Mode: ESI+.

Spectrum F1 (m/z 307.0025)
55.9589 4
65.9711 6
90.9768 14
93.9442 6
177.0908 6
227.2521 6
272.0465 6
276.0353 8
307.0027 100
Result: The ion is C10H9ClN4NaO2S+. Another ion of the same compound would help confirm this. RT = 167 s

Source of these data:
Instrument: Q Exactive
Preparation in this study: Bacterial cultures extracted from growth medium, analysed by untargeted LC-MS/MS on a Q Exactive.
Sample metadata: run type: pooled QC
Data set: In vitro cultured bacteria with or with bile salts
Tags: Bile acids, Mono-culture
Accession: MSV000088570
